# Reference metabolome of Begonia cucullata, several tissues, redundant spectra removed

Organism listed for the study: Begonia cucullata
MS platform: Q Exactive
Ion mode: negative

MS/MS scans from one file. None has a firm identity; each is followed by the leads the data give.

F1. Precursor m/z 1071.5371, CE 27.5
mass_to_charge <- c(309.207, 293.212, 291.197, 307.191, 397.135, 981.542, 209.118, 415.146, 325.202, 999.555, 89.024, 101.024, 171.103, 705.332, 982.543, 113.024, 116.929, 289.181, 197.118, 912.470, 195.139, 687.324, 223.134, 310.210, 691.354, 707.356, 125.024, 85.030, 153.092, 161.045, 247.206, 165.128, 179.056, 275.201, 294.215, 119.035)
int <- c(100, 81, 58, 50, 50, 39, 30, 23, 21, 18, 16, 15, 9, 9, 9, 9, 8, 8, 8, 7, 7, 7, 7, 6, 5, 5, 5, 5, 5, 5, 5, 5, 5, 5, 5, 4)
ion <- c("C18H29O4-", "C18H29O3-", "C18H27O3-", "C18H27O4-", "C15H25O12-", "C51H81O18- loss of C2H2O4", "C12H17O3-", "C15H27O13-", "C18H29O5-", "C51H83O19- loss of C2O3", "C3H5O3-", "C4H5O3-", "C9H15O3-", NA, NA, "C5H5O3-", NA, "C18H25O3-", "C11H17O3-", NA, "C12H19O2-", "C33H51O15-", "C13H19O3-", NA, NA, NA, "C6H5O3-", "C4H5O2-", "C9H13O2-", NA, NA, "C11H17O-", "C6H11O6-", NA, NA, "C4H7O4-")
Interpretation: Tentative composition C53H83O22-.

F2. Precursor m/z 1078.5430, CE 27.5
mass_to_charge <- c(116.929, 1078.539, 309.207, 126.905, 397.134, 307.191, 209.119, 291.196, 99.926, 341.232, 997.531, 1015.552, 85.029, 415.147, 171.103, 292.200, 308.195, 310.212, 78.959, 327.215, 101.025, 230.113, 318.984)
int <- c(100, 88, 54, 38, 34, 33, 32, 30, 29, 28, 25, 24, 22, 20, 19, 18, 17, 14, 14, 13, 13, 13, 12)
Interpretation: Fragments with one fitting formula: 171.103 C9H15O3-, 101.025 C4H5O3-, 85.029 C4H5O2-.

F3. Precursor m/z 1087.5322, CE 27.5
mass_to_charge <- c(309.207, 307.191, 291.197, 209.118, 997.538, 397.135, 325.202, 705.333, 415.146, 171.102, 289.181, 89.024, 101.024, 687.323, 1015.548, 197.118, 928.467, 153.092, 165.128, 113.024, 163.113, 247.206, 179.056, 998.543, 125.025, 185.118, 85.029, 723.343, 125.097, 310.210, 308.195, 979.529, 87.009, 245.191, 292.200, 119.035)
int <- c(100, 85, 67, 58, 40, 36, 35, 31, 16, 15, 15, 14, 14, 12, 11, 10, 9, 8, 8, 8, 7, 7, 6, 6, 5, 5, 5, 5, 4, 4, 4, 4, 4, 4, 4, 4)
ion <- c("C18H29O4-", "C18H27O4-", "C18H27O3-", "C12H17O3-", "C51H81O19- loss of C2H2O4", "C15H25O12-", "C18H29O5-", "C33H53O16-", "C15H27O13-", "C9H15O3-", "C18H25O3-", "C3H5O3-", "C4H5O3-", NA, "C51H83O20- loss of C2O3", "C11H17O3-", NA, "C9H13O2-", "C11H17O-", "C5H5O3-", "C11H15O-", NA, "C6H11O6-", NA, "C6H5O3-", "C10H17O3-", "C4H5O2-", NA, "C8H13O-", NA, NA, "C51H79O18-", "C3H3O3-", NA, NA, NA)
Interpretation: Tentatively Araloside C, CC1(C)CCC2(C(=O)OC3OC(CO)C(O)C(O)C3O)CCC3(C)C(=CCC4C5(C)CCC(OC6OC(C(=O)O)C(OC7OCC(O)C(OC8OC(CO)C(O)C(O)C8O)C7O)C(O)C6O)C(C)(C)C5CCC43C)C2C1 or a related isomer (C53H84O23, [M-H]-).
Ranked candidates for C53H84O23 [M-H]-: Kalopanax-Saponin F, CC1(C)CCC2(C(=O)OC3OC(CO)C(O)C(O)C3O)CCC3(C)C(=CCC4C5(C)CCC(OC6OC(C(=O)O)C(O)C(OC7OC(CO)C(O)C(O)C7O)C6OC6OCC(O)C(O)C6O)C(C)(C)C5CCC43C)C2C1: 0.11; escin IVe, CC=C(C)C(=O)OCC12C(O)CC3(C)C(=CCC4C5(C)CCC(OC6OC(C(=O)O)C(OC7OC(CO)C(O)C(O)C7O)C(O)C6OC6OC(CO)C(O)C(O)C6O)C(C)(CO)C5CCC43C)C1CC(C)(C)C(O)C2O: 0.07; CC1(C)CCC2(C(=O)OC3OC(CO)C(O)C(O)C3O)CCC3(C)C(=CCC4C5(C)CCC(OC6OC(C(=O)O)C(O)C(OC7OCC(O)C(O)C7O)C6OC6OC(CO)C(O)C(O)C6O)C(C)(C)C5CCC43C)C2C1: 0.05; CC=C(C)C(=O)OC1C(O)C2(CO)C(O)CC3(C)C(=CCC4C5(C)CCC(OC6OC(C(=O)O)C(OC7OC(CO)C(O)C(O)C7O)C(O)C6OC6OC(CO)C(O)C(O)C6O)C(C)(CO)C5CCC43C)C2CC1(C)C: 0.04; Araloside C, CC1(C)CCC2(C(=O)OC3OC(CO)C(O)C(O)C3O)CCC3(C)C(=CCC4C5(C)CCC(OC6OC(C(=O)O)C(OC7OCC(O)C(OC8OC(CO)C(O)C(O)C8O)C7O)C(O)C6O)C(C)(C)C5CCC43C)C2C1: 0.03; other: 0.70

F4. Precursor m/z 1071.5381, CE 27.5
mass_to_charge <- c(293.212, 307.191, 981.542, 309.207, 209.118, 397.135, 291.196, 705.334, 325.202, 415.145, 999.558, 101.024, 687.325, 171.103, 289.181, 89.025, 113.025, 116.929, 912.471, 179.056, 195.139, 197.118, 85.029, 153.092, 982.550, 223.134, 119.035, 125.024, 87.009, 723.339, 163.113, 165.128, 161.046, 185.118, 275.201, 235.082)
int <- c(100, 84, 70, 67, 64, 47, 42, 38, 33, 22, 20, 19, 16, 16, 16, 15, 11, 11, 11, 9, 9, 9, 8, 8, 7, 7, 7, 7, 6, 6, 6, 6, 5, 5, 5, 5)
ion <- c("C18H29O3-", "C18H27O4-", "C51H81O18- loss of C2H2O4", "C18H29O4-", "C12H17O3-", "C15H25O12-", "C18H27O3-", "C33H53O16-", "C18H29O5-", "C15H27O13-", "C51H83O19- loss of C2O3", "C4H5O3-", "C33H51O15-", "C9H15O3-", "C18H25O3-", "C3H5O3-", "C5H5O3-", NA, NA, "C6H11O6-", "C12H19O2-", "C11H17O3-", "C4H5O2-", "C9H13O2-", NA, "C13H19O3-", "C4H7O4-", "C6H5O3-", "C3H3O3-", NA, "C11H15O-", "C11H17O-", "C6H9O5-", "C10H17O3-", NA, NA)
Interpretation: Tentative composition C53H83O22-.

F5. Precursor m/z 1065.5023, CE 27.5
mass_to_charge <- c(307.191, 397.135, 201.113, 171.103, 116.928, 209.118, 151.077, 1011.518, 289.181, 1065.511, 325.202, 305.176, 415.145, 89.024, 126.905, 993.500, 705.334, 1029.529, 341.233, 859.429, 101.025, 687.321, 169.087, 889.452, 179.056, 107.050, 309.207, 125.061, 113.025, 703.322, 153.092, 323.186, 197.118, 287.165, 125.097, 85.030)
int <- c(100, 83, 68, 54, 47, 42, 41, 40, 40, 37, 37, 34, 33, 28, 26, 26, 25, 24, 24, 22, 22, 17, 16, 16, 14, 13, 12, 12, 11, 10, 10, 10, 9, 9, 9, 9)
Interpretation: Mass differences fit HCl to 1029.529. Fragments with one fitting formula: 125.097 C8H13O-, 125.061 C7H9O2-, 113.025 C5H5O3-, 107.050 C7H7O-, 101.025 C4H5O3-, 89.024 C3H5O3-, 85.030 C4H5O2-. Possible markers: 89.024 (lactate).

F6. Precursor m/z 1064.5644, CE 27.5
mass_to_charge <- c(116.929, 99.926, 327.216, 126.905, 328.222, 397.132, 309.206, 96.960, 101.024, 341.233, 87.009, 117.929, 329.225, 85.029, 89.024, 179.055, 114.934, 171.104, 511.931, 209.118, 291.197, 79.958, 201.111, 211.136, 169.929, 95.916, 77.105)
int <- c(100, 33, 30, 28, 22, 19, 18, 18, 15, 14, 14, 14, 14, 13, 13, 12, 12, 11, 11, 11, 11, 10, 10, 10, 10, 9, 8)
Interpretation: Fragments with one fitting formula: 89.024 C3H5O3-, 87.009 C3H3O3-, 85.029 C4H5O2-.

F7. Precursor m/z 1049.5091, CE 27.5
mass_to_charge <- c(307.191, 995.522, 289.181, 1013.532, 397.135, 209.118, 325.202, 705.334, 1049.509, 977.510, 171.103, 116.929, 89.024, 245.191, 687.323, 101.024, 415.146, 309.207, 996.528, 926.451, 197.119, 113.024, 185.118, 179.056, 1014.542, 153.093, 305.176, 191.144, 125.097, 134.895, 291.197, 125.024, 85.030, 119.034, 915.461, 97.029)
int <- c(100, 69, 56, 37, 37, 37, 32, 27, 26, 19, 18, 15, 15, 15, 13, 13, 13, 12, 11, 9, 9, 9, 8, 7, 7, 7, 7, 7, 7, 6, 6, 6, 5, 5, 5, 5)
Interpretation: Mass differences fit HCl to 1013.532. Fragments with one fitting formula: 171.103 C9H15O3-, 153.093 C9H13O2-, 125.097 C8H13O-, 113.024 C5H5O3-, 101.024 C4H5O3-, 97.029 C5H5O2-, 89.024 C3H5O3-, 85.030 C4H5O2-. Possible markers: 89.024 (lactate).

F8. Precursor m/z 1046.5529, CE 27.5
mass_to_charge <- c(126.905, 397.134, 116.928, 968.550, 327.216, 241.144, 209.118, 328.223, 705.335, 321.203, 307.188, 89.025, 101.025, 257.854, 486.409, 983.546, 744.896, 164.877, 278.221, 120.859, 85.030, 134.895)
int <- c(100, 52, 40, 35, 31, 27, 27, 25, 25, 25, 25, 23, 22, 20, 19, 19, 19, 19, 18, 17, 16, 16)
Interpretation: Fragments with one fitting formula: 101.025 C4H5O3-, 89.025 C3H5O3-, 85.030 C4H5O2-. Possible markers: 89.025 (lactate).

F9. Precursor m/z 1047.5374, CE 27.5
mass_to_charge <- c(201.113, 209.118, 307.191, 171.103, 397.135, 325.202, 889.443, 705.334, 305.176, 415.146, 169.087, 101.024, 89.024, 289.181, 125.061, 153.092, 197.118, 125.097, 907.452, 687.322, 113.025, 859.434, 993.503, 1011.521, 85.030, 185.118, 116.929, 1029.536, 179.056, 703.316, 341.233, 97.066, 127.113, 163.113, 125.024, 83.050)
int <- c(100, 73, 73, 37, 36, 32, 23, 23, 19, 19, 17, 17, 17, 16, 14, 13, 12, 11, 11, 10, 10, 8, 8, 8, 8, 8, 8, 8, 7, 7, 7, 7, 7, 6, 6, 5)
ion <- c("C10H17O4-", "C12H17O3-", "C18H27O4-", "C9H15O3-", "C15H25O12-", "C18H29O5-", "C43H69O19-", "C33H53O16-", "C18H25O4-", "C15H27O13-", "C9H13O3-", "C4H5O3-", "C3H5O3-", "C18H25O3-", "C7H9O2-", "C9H13O2-", "C11H17O3-", "C8H13O-", NA, NA, "C5H5O3-", "C42H67O18-", NA, "C51H79O20- loss of 2 H2O", "C4H5O2-", "C10H17O3-", NA, NA, "C6H11O6-", NA, "C19H33O5-", "C6H9O-", "C8H15O-", "C11H15O-", "C6H5O3-", "C5H7O-")
Interpretation: Ion C51H83O22-, likely [M-H]- of C51H84O22; structure open.

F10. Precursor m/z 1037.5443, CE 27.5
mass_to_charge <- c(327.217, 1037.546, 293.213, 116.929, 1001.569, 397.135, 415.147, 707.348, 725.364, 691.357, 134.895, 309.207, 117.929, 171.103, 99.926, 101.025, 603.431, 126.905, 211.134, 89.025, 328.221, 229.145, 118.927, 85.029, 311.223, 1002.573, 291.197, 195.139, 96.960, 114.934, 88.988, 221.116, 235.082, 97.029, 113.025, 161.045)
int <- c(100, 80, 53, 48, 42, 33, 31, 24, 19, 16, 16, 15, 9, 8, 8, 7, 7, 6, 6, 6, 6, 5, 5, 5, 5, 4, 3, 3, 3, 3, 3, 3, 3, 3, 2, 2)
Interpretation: Mass differences fit HCl to 1001.569. Fragments with one fitting formula: 101.025 C4H5O3-, 89.025 C3H5O3-.

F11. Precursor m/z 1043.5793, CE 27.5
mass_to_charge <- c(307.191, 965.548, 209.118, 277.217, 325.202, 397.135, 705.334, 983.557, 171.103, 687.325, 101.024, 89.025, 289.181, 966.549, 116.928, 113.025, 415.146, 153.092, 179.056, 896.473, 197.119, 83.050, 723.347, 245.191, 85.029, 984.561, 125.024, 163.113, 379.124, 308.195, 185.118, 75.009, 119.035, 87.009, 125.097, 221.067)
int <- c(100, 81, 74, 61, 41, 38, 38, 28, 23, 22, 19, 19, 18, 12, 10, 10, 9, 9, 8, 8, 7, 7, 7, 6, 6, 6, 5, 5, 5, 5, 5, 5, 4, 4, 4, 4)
ion <- c("C18H27O4-", "C51H81O17- loss of C2H6O3", "C12H17O3-", "C18H29O2-", "C18H29O5-", NA, "C33H53O16-", NA, "C9H15O3-", "C33H51O15-", "C4H5O3-", "C3H5O3-", "C18H25O3-", NA, NA, "C5H5O3-", "C15H27O13-", "C9H13O2-", "C6H11O6-", NA, "C11H17O3-", "C5H7O-", "C33H55O17-", NA, "C4H5O2-", NA, "C6H5O3-", "C11H15O-", NA, NA, "C10H17O3-", "C2H3O3-", "C4H7O4-", "C3H3O3-", "C8H13O-", "C8H13O7-")
Interpretation: Tentative composition C53H87O20-.

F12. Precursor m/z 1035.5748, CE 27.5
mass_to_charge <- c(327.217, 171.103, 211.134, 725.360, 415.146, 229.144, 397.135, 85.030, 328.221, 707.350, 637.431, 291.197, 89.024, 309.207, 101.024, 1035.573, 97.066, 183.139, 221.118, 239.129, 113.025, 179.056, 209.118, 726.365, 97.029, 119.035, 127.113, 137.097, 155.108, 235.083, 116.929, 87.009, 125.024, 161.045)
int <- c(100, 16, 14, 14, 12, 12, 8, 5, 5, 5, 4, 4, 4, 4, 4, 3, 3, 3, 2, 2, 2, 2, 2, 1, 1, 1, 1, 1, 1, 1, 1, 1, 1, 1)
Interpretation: Fragments with one fitting formula: 171.103 C9H15O3-, 85.030 C4H5O2-.

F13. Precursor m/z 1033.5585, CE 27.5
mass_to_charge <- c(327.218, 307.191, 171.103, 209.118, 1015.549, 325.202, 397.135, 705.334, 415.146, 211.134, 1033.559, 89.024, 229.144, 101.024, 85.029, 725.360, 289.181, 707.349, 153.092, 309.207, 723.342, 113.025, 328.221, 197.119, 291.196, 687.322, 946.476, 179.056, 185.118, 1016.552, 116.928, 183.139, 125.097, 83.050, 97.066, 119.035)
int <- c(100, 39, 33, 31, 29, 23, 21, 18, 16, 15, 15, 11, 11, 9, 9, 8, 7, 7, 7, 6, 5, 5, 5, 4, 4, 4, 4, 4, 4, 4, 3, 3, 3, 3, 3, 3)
ion <- c("C18H31O5-", "C18H27O4-", "C9H15O3-", "C12H17O3-", "C51H83O20- loss of H2O", "C18H29O5-", NA, "C33H53O16-", "C15H27O13-", "C12H19O3-", "precursor", "C3H5O3-", "C12H21O4-", "C4H5O3-", "C4H5O2-", "C33H57O17-", "C18H25O3-", NA, "C9H13O2-", "C18H29O4-", NA, "C5H5O3-", NA, "C11H17O3-", "C18H27O3-", NA, NA, "C6H11O6-", NA, NA, NA, NA, NA, NA, NA, NA)
Interpretation: Tentative composition C51H85O21-.

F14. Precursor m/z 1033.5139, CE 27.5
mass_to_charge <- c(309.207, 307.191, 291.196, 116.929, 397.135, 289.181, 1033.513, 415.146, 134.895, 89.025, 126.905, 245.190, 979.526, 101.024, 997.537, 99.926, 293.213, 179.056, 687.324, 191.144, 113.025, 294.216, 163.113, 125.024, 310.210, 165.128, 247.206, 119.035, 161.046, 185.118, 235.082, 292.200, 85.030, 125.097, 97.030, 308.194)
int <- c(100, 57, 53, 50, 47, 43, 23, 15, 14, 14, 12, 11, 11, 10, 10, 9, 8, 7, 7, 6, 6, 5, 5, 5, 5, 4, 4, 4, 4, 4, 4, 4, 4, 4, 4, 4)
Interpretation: Mass differences fit HCl to 997.537. Fragments with one fitting formula: 113.025 C5H5O3-, 101.024 C4H5O3-, 89.025 C3H5O3-.

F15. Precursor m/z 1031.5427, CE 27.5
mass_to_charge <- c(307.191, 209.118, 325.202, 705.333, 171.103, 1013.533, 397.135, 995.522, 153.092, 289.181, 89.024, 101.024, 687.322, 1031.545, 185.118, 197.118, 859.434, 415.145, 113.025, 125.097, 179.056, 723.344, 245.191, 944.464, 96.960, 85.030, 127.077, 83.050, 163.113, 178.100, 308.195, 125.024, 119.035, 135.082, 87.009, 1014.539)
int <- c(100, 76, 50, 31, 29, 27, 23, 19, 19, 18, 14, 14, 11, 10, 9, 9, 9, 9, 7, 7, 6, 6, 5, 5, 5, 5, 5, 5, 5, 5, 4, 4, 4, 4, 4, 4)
ion <- c("C18H27O4-", "C12H17O3-", "C18H29O5-", "C33H53O16-", "C9H15O3-", "C51H81O20- loss of H2O", "C15H25O12-", "C51H79O19- loss of 2 H2O", "C9H13O2-", "C18H25O3-", "C3H5O3-", "C4H5O3-", NA, "precursor", "C10H17O3-", "C11H17O3-", "C42H67O18-", "C15H27O13-", "C5H5O3-", "C8H13O-", "C6H11O6-", "C33H55O17-", "C17H25O-", NA, NA, "C4H5O2-", "C7H11O2-", "C5H7O-", "C11H15O-", NA, NA, "C6H5O3-", "C4H7O4-", "C9H11O-", NA, NA)
Interpretation: Tentative composition C51H83O21-.

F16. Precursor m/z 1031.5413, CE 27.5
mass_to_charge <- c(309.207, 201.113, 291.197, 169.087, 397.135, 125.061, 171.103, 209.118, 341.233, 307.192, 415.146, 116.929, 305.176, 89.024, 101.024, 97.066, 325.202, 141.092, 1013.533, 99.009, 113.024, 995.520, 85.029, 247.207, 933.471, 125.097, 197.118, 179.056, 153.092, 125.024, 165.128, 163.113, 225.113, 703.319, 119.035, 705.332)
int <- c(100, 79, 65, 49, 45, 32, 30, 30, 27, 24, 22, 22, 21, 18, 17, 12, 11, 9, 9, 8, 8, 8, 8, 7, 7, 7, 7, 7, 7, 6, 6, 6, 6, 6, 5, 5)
ion <- c("C18H29O4-", "C10H17O4-", "C18H27O3-", "C9H13O3-", "C15H25O12-", "C7H9O2-", "C9H15O3-", "C12H17O3-", NA, "C18H27O4-", "C15H27O13-", NA, "C18H25O4-", "C3H5O3-", "C4H5O3-", "C6H9O-", NA, "C8H13O2-", "C51H81O20- loss of H2O", "C4H3O3-", "C5H5O3-", NA, "C4H5O2-", "C17H27O-", "C45H73O20- loss of C6H10O", "C8H13O-", "C11H17O3-", "C6H11O6-", "C9H13O2-", "C6H5O3-", "C11H17O-", "C11H15O-", NA, "C33H51O16-", "C4H7O4-", NA)
Interpretation: Tentative composition C51H83O21-.
